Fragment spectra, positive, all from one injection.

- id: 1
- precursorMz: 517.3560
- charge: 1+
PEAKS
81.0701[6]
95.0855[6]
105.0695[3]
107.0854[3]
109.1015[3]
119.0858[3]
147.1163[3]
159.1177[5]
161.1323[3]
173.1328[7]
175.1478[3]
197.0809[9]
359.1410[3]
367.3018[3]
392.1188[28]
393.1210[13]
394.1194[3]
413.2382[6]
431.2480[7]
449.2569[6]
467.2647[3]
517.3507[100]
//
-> By mass alone: 173.1328 C13H17+, 161.1323 C12H17+, 159.1177 C12H15+, 147.1163 C11H15+, 119.0858 C9H11+, 109.1015 C8H13+, 107.0854 C8H11+, 105.0695 C8H9+, 95.0855 C7H11+, 81.0701 C6H9+. RT 270 s.

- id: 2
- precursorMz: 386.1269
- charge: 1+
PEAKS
59.0609[11] C2H7N2+
67.0546[4] C5H7+
72.0811[34] C4H10N+
81.0701[16] C6H9+
83.0858[4] C6H11+
93.0700[5] C7H9+
95.0854[17] C7H11+
97.1012[4] C7H13+
107.0857[5] C8H11+
109.1014[12] C8H13+
121.1012[5]
135.1163[9] C10H15+
145.1020[4] C11H13+
156.0116[11] C6H6NO2S+
229.1085[45] C12H13N4O+
230.1154[25] C12H14N4O+•
231.1234[30] C12H15N4O+
311.0814[4]
352.3213[60]
369.2421[10]
369.3470[65]
386.1282[100] precursor
//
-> Best ion formula, uncertain: C18H20N5O3S+. RT 271 s.

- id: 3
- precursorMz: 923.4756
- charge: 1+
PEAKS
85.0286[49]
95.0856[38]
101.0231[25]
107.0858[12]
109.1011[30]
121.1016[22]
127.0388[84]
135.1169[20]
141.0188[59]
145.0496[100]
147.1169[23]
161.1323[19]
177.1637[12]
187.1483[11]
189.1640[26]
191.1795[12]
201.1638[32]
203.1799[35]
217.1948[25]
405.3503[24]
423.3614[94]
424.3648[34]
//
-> By mass alone: 161.1323 C12H17+, 147.1169 C11H15+, 135.1169 C10H15+, 109.1011 C8H13+, 107.0858 C8H11+, 101.0231 C4H5O3+, 95.0856 C7H11+, 85.0286 C4H5O2+. RT 287 s.

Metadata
Sample origin: Mus musculus
Instrument: Q Exactive
Study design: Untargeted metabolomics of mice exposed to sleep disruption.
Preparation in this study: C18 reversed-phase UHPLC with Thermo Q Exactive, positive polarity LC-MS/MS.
Strain: C57BL/6N
Method: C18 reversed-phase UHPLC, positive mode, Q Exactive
Treatment: sleep disruption (group not specified)
Data set: ONR MouseStudy
